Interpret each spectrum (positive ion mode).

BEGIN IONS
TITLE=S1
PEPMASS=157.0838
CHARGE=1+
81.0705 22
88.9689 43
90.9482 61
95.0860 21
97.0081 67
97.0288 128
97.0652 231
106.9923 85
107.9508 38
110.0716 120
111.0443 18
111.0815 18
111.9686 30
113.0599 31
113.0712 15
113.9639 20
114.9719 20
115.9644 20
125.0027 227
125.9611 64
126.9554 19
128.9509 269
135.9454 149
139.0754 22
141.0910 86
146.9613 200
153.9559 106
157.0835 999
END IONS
Ion formula probably C6H14NaO3+. This spectrum alone may not be enough to confirm it. RT 0.7 min.

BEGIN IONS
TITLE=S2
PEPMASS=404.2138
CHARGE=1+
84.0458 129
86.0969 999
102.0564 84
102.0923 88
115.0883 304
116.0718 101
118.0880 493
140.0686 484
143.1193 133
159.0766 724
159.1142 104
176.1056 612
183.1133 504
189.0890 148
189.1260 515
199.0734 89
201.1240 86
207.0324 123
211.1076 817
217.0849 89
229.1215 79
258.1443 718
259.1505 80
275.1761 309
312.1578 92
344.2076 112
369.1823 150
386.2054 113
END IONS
[M+H]+ of C16H29N5O7; a weak lead is CC(C)C(NC(=O)C(N)CCC(=O)O)C(=O)NC(CCCNC(N)=O)C(=O)O or something close to it. RT 0.7 min.
Chance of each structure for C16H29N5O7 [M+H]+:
62% CC(C)C(NC(=O)C(N)CCC(=O)O)C(=O)NC(CCCNC(N)=O)C(=O)O
38% none of these
Fragment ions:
386.2054 C16H28N5O6+
344.2076 C15H28N4O5+•
258.1443 C11H20N3O4+
211.1076 C10H15N2O3+
201.1240 C9H17N2O3+
189.1260 C11H15N3+•
189.0890 C10H11N3O+•
183.1133 C9H15N2O2+
176.1056 C9H12N4+•
159.0766 C6H11N2O3+
140.0686 C5H8N4O+•
102.0923 C5H12NO+
86.0969 C5H12N+

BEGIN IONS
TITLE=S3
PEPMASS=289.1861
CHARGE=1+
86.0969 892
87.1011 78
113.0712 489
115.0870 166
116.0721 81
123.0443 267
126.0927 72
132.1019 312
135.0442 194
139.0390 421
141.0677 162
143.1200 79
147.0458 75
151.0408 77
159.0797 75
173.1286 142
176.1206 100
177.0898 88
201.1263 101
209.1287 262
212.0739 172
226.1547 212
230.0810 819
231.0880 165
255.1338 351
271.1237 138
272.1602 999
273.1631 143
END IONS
Ion formula probably C12H25N4O4+. RT 0.7 min.
Fragment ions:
272.1602 C12H22N3O4+
226.1547 C11H20N3O2+
209.1287 C11H17N2O2+
201.1263 C12H15N3+•
173.1286 C8H17N2O2+
139.0390 C7H7O3+
135.0442 C8H7O2+
132.1019 C6H14NO2+
123.0443 C7H7O2+
115.0870 C5H11N2O+
113.0712 C5H9N2O+
86.0969 C5H12N+

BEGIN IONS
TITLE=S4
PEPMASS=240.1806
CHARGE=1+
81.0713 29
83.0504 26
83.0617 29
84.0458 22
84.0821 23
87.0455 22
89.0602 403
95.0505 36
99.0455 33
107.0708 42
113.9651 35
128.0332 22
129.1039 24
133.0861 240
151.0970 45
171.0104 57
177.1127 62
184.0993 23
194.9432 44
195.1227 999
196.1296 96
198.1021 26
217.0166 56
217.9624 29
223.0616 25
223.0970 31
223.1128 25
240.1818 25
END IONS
[M+NH4]+ of C10H22O5, probably 3,6,9,12-Tetraoxatetradecan-1-ol, CCOCCOCCOCCOCCO. Likely class: Organooxygen compounds. This scan alone may not settle the call. RT 0.6 min.
Chance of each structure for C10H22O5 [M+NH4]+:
72% 3,6,9,12-Tetraoxatetradecan-1-ol, CCOCCOCCOCCOCCO
28% none of these
Fragment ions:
240.1818 C10H26NO5+ precursor
195.1227 C8H19O5+
177.1127 C8H17O4+
151.0970 C6H15O4+ (*OCCOCCOCCO)
107.0708 C4H11O3+ (*OCCOCCO)
89.0602 C4H9O2+

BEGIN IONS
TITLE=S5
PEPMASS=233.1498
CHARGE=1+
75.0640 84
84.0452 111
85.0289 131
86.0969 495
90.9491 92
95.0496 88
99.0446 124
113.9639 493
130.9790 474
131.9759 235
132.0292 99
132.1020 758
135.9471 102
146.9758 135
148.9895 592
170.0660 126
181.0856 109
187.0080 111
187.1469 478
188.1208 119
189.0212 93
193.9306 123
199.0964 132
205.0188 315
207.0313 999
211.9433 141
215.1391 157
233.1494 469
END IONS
Likely formula C10H20N2O4 ([M+H]+, ion C10H21N2O4+). Much of the strong signal is not assigned to this ion. RT 0.6 min.

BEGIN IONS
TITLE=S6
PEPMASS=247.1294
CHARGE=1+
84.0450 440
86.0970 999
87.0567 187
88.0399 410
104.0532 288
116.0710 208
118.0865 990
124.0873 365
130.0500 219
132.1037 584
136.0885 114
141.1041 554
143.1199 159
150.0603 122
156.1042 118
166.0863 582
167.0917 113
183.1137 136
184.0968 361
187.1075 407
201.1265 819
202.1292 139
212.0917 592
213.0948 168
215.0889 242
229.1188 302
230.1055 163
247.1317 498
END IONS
Likely formula C10H18N2O5 ([M+H]+, ion C10H19N2O5+). RT 0.6 min.
Chance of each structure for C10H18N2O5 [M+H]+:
30% aspartylleucine, CC(C)CC(NC(=O)C(N)CC(=O)O)C(=O)O
23% Asp-Ile, CCC(C)C(NC(=O)C(N)CC(=O)O)C(=O)O
47% none of these
Fragment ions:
247.1317 C10H19N2O5+ precursor
229.1188 C10H17N2O4+
212.0917 C10H14NO4+
187.1075 C8H15N2O3+
184.0968 C9H14NO3+
183.1137 C9H15N2O2+
166.0863 C9H12NO2+
136.0885 C9H12O+•
130.0500 C5H8NO3+
118.0865 C5H12NO2+
116.0710 C5H10NO2+
88.0399 C3H6NO2+
86.0970 C5H12N+
84.0450 C4H6NO+

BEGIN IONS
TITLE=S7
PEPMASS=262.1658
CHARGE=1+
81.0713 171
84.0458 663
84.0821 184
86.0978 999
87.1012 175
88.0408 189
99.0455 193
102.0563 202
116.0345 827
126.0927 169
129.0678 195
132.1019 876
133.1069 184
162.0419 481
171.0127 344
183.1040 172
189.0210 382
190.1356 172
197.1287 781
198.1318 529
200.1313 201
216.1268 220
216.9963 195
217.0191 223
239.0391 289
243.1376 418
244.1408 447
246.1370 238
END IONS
The ion is C12H24NO5+. This scan alone may not settle the call. RT 0.7 min.

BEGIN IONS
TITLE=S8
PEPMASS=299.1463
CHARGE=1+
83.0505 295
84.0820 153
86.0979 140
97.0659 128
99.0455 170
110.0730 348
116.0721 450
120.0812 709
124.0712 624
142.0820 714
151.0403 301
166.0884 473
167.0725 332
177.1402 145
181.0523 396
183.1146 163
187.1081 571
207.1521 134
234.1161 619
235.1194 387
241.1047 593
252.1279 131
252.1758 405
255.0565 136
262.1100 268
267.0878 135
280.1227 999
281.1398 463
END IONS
No confident match or formula. RT 0.7 min.

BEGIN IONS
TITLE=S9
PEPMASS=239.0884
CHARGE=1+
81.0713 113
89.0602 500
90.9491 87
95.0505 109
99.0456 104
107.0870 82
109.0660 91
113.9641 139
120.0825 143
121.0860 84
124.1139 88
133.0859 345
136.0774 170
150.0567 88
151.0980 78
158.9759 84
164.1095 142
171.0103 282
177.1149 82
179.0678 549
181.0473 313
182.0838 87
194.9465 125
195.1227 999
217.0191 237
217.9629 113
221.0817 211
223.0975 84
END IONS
Neutral losses: C2H4O2 to 179.0678. By mass alone: 121.0860 C5H13O3+, 89.0602 C4H9O2+. Often a marker: 89.0602 (polyethylene glycol unit); isomers are possible. RT 0.7 min.

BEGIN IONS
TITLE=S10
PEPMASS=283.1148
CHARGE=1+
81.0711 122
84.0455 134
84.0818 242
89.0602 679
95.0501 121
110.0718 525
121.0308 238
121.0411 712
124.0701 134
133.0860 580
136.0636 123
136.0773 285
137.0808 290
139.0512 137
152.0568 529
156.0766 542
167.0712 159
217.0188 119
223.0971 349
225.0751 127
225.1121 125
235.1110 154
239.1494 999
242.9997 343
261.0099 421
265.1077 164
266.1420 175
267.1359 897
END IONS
Neutral losses: CH4S to 235.1110. By mass alone: 156.0766 C6H10N3O2+, 95.0501 C6H7O+, 89.0602 C4H9O2+. Often a marker: 89.0602 (polyethylene glycol unit); isomers are possible. RT 0.7 min.

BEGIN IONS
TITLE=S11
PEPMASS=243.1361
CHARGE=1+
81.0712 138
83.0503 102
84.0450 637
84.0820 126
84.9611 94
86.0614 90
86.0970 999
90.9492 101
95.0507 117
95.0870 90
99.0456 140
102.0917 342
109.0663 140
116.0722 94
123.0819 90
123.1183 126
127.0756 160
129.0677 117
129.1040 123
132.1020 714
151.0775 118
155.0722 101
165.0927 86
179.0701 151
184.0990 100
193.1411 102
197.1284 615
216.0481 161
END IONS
By mass alone: 127.0756 C7H11O2+, 102.0917 C5H12NO+, 86.0970 C5H12N+, 84.0450 C4H6NO+. Often a marker: 86.0970 (leucine or isoleucine immonium), 84.0450 (glutamate or glutamine fragment); isomers are possible. RT 0.7 min.

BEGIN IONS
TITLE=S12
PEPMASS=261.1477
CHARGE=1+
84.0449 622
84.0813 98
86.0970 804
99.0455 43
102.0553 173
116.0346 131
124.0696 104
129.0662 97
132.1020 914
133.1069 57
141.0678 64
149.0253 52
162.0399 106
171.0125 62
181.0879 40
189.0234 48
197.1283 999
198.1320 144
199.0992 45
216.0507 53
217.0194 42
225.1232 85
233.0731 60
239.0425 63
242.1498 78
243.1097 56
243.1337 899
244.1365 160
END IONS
By mass alone: 86.0970 C5H12N+, 84.0813 C5H10N+, 84.0449 C4H6NO+. Often a marker: 86.0970 (leucine or isoleucine immonium), 84.0449 (glutamate or glutamine fragment); isomers are possible. RT 0.7 min.

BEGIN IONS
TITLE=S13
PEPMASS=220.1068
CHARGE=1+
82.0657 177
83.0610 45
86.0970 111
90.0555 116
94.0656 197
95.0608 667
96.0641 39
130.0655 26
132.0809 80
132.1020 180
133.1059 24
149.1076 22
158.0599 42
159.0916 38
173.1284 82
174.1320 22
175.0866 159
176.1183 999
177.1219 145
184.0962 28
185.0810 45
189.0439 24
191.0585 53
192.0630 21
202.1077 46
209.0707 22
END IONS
Likely formula C11H13N3O2 ([M+H]+, ion C11H14N3O2+). RT 0.7 min.
Fragment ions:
176.1183 C10H14N3+
175.0866 C10H11N2O+
158.0599 C10H8NO+
132.0809 C9H10N+
95.0608 C5H7N2+
94.0656 C6H8N+
90.0555 C3H8NO2+
83.0610 C4H7N2+
82.0657 C5H8N+

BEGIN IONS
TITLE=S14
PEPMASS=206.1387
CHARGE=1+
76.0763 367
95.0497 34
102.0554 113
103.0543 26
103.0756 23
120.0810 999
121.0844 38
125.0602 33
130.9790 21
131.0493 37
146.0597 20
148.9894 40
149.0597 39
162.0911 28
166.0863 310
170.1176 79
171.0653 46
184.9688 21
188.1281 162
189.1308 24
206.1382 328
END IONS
[M+H]+ of C9H19NO4, probably Dexpanthenol, CC(C)(CO)C(O)C(=O)NCCCO. RT 0.6 min.
Chance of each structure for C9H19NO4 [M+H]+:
73% Dexpanthenol, CC(C)(CO)C(O)C(=O)NCCCO
27% none of these
Fragment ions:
206.1382 C9H20NO4+ precursor
188.1281 C9H18NO3+
170.1176 C9H16NO2+
120.0810 C8H10N+
102.0554 C4H8NO2+ (*C(=O)NCCCO)
76.0763 C3H10NO+

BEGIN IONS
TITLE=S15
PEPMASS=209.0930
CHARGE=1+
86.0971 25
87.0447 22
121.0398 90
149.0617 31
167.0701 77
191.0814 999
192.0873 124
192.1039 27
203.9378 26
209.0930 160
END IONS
Ion formula probably C10H13N2O3+. RT 0.6 min.
Fragment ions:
209.0930 C10H13N2O3+ precursor
191.0814 C10H11N2O2+
167.0701 C9H11O3+
121.0398 C6H5N2O+

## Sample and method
Listed for the study as a whole: Homo sapiens, environmental samples
MS platform: Orbitrap (Q-Exactive)
Preparation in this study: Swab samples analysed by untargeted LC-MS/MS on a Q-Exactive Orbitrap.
Study design: Runs are organised into five groups on two plates, with blanks and QC runs.
Material: swab
